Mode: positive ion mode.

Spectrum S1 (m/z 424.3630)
57.0706|28 <C4H9+>
69.0705|4
71.0862|23 <C5H11+>
73.0654|4 <C4H9O+>
74.0970|10
85.1017|16 <C6H13+>
89.0602|100
90.0634|4
95.0857|3
99.1169|3
133.0860|36
151.0958|3
177.1120|5
239.1481|10
What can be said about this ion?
Tentatively Laureth-5, CCCCCCCCCCCCOCCOCCOCCOCCOCCO or a related isomer (C22H46O6, [M+NH4]+). Class: Organooxygen compounds. It comes off at 581 s.
Possible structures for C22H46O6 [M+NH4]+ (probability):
Laureth-5, CCCCCCCCCCCCOCCOCCOCCOCCOCCO 0.68
CCCCCC(C)CCCCCOCCOCCOCCOCCOCCO 0.07
CCCCCCCCC(C)CCOCCOCCOCCOCCOCCO 0.06
CCCCCCC(C)CCCCOCCOCCOCCOCCOCCO 0.03
other 0.16

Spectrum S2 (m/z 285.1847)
69.0704|36 <C5H9+>
72.0450|35
81.0704|64 <C6H9+>
93.0703|37 <C7H9+>
95.0861|61 <C7H11+>
105.0702|35 <C8H9+>
107.0859|50 <C8H11+>
109.1014|76 <C8H13+>
119.0855|50 <C9H11+>
121.1014|34
131.0857|26
133.1010|50
145.1010|42
147.1168|32
149.0960|31
157.1015|34 <C12H13+>
159.1169|46
161.0593|28 <C10H9O2+>
171.1165|36 <C13H15+>
173.1322|36 <C13H17+>
185.1323|43 <C14H17+>
197.1320|30 <C15H17+ loss of C4H8O2>
199.1479|26 <C15H19+ loss of C4H6O2>
217.2183|31
239.1793|25 <C18H23+ loss of CH2O2>
240.2321|78
241.1942|33
285.1842|100 <precursor>
Best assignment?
Composition C19H25O2+; not identified further. It comes off at 582 s.
Possible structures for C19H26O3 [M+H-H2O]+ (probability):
formestane, CC12CCC3C(CCC4=C(O)C(=O)CCC43C)C1CCC2=O 0.12
caribenol A, CC1=CC2CC(C)C3CCC(C)C4=C3C(O)(OC4=O)C2(C)C1 0.03
other 0.85

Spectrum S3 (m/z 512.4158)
57.0705|18 <C4H9+>
60.0450|4
67.0550|3
69.0705|4 <C5H9+>
71.0859|11 <C5H11+>
74.0970|54
75.1003|3
81.0704|6 <C6H9+>
83.0860|3
85.1016|6 <C6H13+>
89.0601|100 <C4H9O2+>
90.0634|4
93.0701|6 <C7H9+>
95.0862|7 <C7H11+>
107.0858|6 <C8H11+>
109.1011|4
119.0852|4 <C9H11+>
121.1012|5
123.1172|4
133.0859|45
134.0892|4
135.1169|4 <C10H15+>
145.1009|3
159.1165|3
177.1121|11 <C8H17O4+>
217.9047|6
217.9310|3
327.2021|4 <C14H31O8+>
Best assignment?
Best ion formula, uncertain: C26H58NO8+. Class: Organooxygen compounds. It comes off at 583 s.

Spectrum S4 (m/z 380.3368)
57.0705|34 <C4H9+>
67.0549|6 <C5H7+>
69.0706|9 <C5H9+>
71.0861|24 <C5H11+>
74.0969|21
81.0704|9 <C6H9+>
85.1017|17 <C6H13+>
89.0602|100
90.0635|6
93.0700|7 <C7H9+>
95.0860|10 <C7H11+>
97.1020|5 <C7H13+>
105.0703|8 <C8H9+>
107.0705|8 <C4H11O3+>
107.0859|11 <C8H11+>
109.1015|10 <C8H13+>
119.0858|8 <C9H11+>
121.1015|7
123.1171|10 <C9H15+>
133.0859|30
133.1012|10
145.1015|7
147.1167|6
171.1169|5
177.1120|5
195.1223|26 <C8H19O5+>
213.1263|5
269.1898|7
Identity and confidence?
Best ion formula, uncertain: C20H46NO5+. Class: Organooxygen compounds. It comes off at 583 s.

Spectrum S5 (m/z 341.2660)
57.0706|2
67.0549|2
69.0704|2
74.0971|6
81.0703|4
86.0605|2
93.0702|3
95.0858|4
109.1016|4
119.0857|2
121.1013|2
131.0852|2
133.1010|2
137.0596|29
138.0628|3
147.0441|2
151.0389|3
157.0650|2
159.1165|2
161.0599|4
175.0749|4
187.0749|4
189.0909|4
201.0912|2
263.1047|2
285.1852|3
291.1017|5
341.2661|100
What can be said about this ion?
Best ion formula, uncertain: C18H38NaO4+. Another ion of the same compound would help confirm this. It comes off at 585 s.

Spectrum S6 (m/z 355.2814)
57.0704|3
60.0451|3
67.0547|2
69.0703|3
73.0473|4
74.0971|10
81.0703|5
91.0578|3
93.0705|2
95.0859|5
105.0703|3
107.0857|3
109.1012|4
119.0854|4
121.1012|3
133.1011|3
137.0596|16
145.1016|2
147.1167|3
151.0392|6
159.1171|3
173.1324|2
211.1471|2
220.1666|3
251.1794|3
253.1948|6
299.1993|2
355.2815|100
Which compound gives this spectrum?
Best ion formula, uncertain: C19H40NaO4+. Another ion of the same compound would help confirm this. It comes off at 587 s.

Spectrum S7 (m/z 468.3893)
57.0706|15 <C4H9+>
67.0548|8 <C5H7+>
69.0704|12 <C5H9+>
71.0860|9 <C5H11+>
74.0970|67
81.0703|24 <C6H9+>
83.0857|9 <C6H11+>
87.0443|11 <C4H7O2+>
89.0602|100
93.0701|14 <C7H9+>
95.0859|28 <C7H11+>
107.0859|16 <C8H11+>
109.1017|15 <C8H13+>
119.0856|15 <C9H11+>
121.1013|17
133.0860|43
133.1008|12
135.1172|18 <C10H15+>
145.1009|7
147.1164|9
149.0959|10
161.1322|12 <C12H17+>
171.1168|8 <C13H15+>
173.1322|9 <C13H17+>
177.1119|8
219.1719|14
283.1741|7
437.3392|8
Best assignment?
Best ion formula, uncertain: C24H54NO7+. A better scan would help confirm this. It comes off at 587 s.

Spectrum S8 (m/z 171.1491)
55.0550|15 <C4H7+>
56.0499|6 <C3H6N+>
57.0342|47 <C3H5O+>
57.0704|7 <C4H9+>
72.0450|93 <C3H6NO+ loss of C6H13N>
83.0861|22 <C6H11+ loss of C3H8N2O>
86.0604|6 <C4H8NO+ loss of C5H11N>
89.0714|100 <C3H9N2O+ loss of C6H10>
100.1122|9 <C6H14N+ loss of C3H5NO>
115.0545|7
117.0699|19
118.0650|13
122.0194|18
128.0617|6
129.0697|7
131.0856|53
132.0805|37
143.0855|22
145.0644|11
145.0883|10
145.1010|15
146.0813|31
149.9401|7
150.0140|20
156.0933|14
158.1088|6
159.1039|9
171.1493|81 <precursor>
Annotation?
C9H19N2O+; most likely C9H18N2O as [M+H]+. No structure assigned. It comes off at 588 s.

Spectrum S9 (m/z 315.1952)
81.0704|8 <C6H9+>
93.0703|9 <C7H9+>
95.0859|13 <C7H11+>
107.0859|13 <C8H11+>
109.1014|18 <C8H13+>
121.1015|12
133.1012|11
147.0804|38
149.0961|61
161.0961|27 <C11H13O+>
163.1116|13 <C11H15O+>
171.0802|11 <C12H11O+>
173.0961|17 <C12H13O+>
175.1116|9 <C12H15O+>
187.1116|63 <C13H15O+>
188.1147|11
189.1277|10 <C13H17O+>
199.1119|11 <C14H15O+>
213.1277|11 <C15H17O+>
215.1435|9 <C15H19O+>
227.1425|16 <C16H19O+ loss of C4H8O2>
251.1780|11
253.1947|10 <C19H25+ loss of CH2O3>
269.1896|40 <C19H25O+ loss of CH2O2>
270.1926|9
271.2049|23
299.1996|12
315.1951|100 <precursor>
Annotation?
C20H27O3+; most likely C20H26O3 as [M+H]+. No structure assigned. Class: Prenol lipids. It comes off at 591 s.

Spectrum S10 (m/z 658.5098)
57.0707|11 <C4H9+>
67.0548|4
74.0970|100
81.0704|7 <C6H9+>
85.0650|4
87.0443|5 <C4H7O2+>
89.0602|71 <C4H9O2+>
90.0634|4
93.0703|6 <C7H9+>
95.0864|9 <C7H11+>
105.0700|5 <C8H9+>
107.0856|5 <C8H11+>
109.1011|6 <C8H13+>
119.0856|6 <C9H11+>
121.1010|6
123.1171|4
133.0858|34
135.1165|4
137.0593|5 <C8H9O2+>
145.1010|4
147.1167|4
149.0960|4
177.1118|8 <C8H17O4+>
211.1479|4
217.1946|13 <C16H25+>
315.1921|4
347.1832|4
432.3077|3
Annotation?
Best ion formula, uncertain: C33H72NO11+. A better scan would help confirm this. It comes off at 591 s.

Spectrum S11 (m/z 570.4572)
57.0706|6 <C4H9+>
60.0450|6
71.0861|4 <C5H11+>
74.0970|21
87.0445|5 <C4H7O2+>
89.0602|100 <C4H9O2+>
90.0635|4
133.0860|50
177.1123|12 <C8H17O4+>
371.2290|3
Annotation?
Best ion formula, uncertain: C29H64NO9+. Class: Organooxygen compounds. It comes off at 592 s.

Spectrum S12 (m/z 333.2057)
57.0706|48 <C4H9+>
67.0549|28 <C5H7+>
69.0705|30 <C5H9+>
71.0863|34 <C5H11+>
81.0704|58 <C6H9+>
85.1017|24 <C6H13+>
89.0602|67
91.0545|23 <C7H7+>
93.0703|26 <C7H9+>
95.0859|63 <C7H11+>
105.0700|32 <C8H9+>
107.0857|56 <C8H11+>
109.1015|52 <C8H13+>
119.0853|31 <C9H11+>
121.1012|48
133.1008|36
135.1167|27 <C10H15+>
145.1007|32
147.0805|25
147.1167|30
159.1162|32
173.1329|26 <C13H17+>
199.1474|23
218.8288|28
269.1895|60 <C19H25O+ loss of CH2O2 + H2O>
287.1998|47
315.1949|70
333.2065|100 <precursor>
Best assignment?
C20H29O4+; most likely C20H28O4 as [M+H]+. No structure assigned. It comes off at 592 s.
Possible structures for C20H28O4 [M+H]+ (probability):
CC(C)(O)c1ccc2c(c1)C(O)CC1C(C)(C(=O)O)CCCC21C 0.32
CC(C)c1ccc2c(c1)C(OO)CC1C(C)(C(=O)O)CCCC21C 0.12
C=C1C(=O)OC23CCC4C(C)(C)CCCC4(C(=O)O)C2CCC1C3 0.04
Gibberellin A12, C=C1CC23CC1CCC2C1(C)CCCC(C)(C(=O)O)C1C3C(=O)O 0.03
C=C1C(=O)OC23CCC4C(C)(C(=O)O)CCCC4(C)C2CCC1C3 0.03
other 0.46

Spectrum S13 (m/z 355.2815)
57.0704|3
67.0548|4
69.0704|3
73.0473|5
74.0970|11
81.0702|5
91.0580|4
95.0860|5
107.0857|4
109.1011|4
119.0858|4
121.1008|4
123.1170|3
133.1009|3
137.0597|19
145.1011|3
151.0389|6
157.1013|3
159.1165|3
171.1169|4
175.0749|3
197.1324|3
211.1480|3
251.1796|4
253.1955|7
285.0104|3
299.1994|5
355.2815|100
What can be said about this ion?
Best ion formula, uncertain: C19H40NaO4+. Another ion of the same compound would help confirm this. It comes off at 592 s.

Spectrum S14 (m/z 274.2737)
57.0706|9 <C4H9+>
67.0549|8 <C5H7+>
69.0703|6 <C5H9+>
70.0656|8 <C4H8N+>
71.0860|6 <C5H11+>
73.0289|7 <C3H5O2+>
79.0547|8 <C6H7+>
81.0705|11 <C6H9+>
88.0760|16 <C4H10NO+>
93.0701|11 <C7H9+>
95.0858|10 <C7H11+>
105.0702|8
106.0865|11 <C4H12NO2+>
107.0856|9 <C8H11+>
109.1014|7 <C8H13+>
119.0856|8
121.1014|11
123.0803|6
123.1165|5 <C9H15+>
133.1008|7
135.1161|7 <C10H15+>
147.0801|6
147.1169|7
161.1321|6
216.8262|11
229.1583|5
256.2632|8 <C16H34NO+ loss of H2O>
274.2737|100 <precursor>
Annotation?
Best ion formula, uncertain: C16H36NO2+. It comes off at 595 s.
Possible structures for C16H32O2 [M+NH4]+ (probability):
Palmitic acid, CCCCCCCCCCCCCCCC(=O)O 0.30
other 0.70

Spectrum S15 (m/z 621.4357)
57.0706|16 <C4H9+>
67.0548|18 <C5H7+>
69.0705|16 <C5H9+>
71.0495|10 <C4H7O+>
74.0970|100
79.0546|11 <C6H7+>
81.0704|53 <C6H9+>
83.0859|9 <C6H11+>
93.0703|15 <C7H9+>
95.0860|29 <C7H11+>
105.0699|10 <C8H9+>
107.0858|15 <C8H11+>
109.1014|15 <C8H13+>
119.0856|13 <C9H11+>
121.1013|16
123.0802|12 <C8H11O+>
125.0960|25 <C8H13O+>
127.0753|16 <C7H11O2+>
133.1009|12
135.1168|14 <C10H15+>
145.1009|14
147.1165|14
149.0959|18
159.1165|11
171.1164|11 <C13H15+>
249.1851|12 <C16H25O2+>
273.1836|17
291.1946|42
Identity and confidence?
Composition C36H61O8+; not identified further. It comes off at 595 s.

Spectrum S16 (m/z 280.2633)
55.0549|40 <C4H7+>
57.0705|37 <C4H9+>
67.0548|51 <C5H7+>
69.0705|76 <C5H9+>
71.0860|18 <C5H11+>
81.0704|89 <C6H9+>
83.0860|71 <C6H11+>
93.0703|29 <C7H9+>
95.0859|100 <C7H11+>
97.0650|15 <C6H9O+>
97.1014|49 <C7H13+>
100.0760|17 <C5H10NO+>
105.0700|16 <C8H9+>
107.0856|29 <C8H11+>
109.1015|62 <C8H13+>
114.0915|20 <C6H12NO+>
119.0856|20 <C9H11+>
121.1014|30
123.1169|31 <C9H15+>
133.1009|22
135.1168|21 <C10H15+>
137.1322|15 <C10H17+>
147.1163|16
149.1325|16 <C11H17+>
217.1223|15
245.2261|24 <C18H29+ loss of H2O + NH3>
263.2367|39 <C18H31O+ loss of NH3>
280.2636|23 <precursor>
What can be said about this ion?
Tentatively the lipid FA 18:2 amide (C18H33NO, [M+H]+). It comes off at 598 s.

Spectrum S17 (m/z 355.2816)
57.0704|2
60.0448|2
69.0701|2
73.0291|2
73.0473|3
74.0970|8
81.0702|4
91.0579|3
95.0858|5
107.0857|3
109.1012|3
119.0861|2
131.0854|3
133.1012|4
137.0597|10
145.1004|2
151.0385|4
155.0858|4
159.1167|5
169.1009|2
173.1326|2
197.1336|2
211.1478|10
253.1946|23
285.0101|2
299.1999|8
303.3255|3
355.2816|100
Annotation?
Composition C19H40NaO4+; not identified further. Another ion of the same compound would help confirm this. It comes off at 598 s.

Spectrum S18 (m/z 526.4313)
57.0707|8 <C4H9+>
60.0450|4
69.0703|4
71.0859|3
74.0970|44
81.0706|6 <C6H9+>
87.0445|3
89.0602|100
90.0633|4
95.0858|4 <C7H11+>
109.1012|4 <C8H13+>
119.0853|3
121.1011|3
133.0860|47
134.0889|4
177.1124|10
327.2027|6 <C14H31O8+>
Identity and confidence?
Best ion formula, uncertain: C27H60NO8+. Class: Organooxygen compounds. It comes off at 599 s.

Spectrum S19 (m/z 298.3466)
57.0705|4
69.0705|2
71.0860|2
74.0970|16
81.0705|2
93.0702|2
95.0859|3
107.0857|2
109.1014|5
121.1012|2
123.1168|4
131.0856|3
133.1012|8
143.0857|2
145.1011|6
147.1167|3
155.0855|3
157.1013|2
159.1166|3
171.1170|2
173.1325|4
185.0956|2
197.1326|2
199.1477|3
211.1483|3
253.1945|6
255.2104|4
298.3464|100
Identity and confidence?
Composition C20H44N+; not identified further. It comes off at 599 s.

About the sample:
Source given for the study: environmental samples
Acquired on: Q Exactive HF
Preparation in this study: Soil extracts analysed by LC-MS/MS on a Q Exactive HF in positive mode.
Setting: forest
Material: forest soil
Method: positive mode LC-MS/MS, Q Exactive HF
Data set: Tuebingen Forest Soil Meta-Metabolome
Accession: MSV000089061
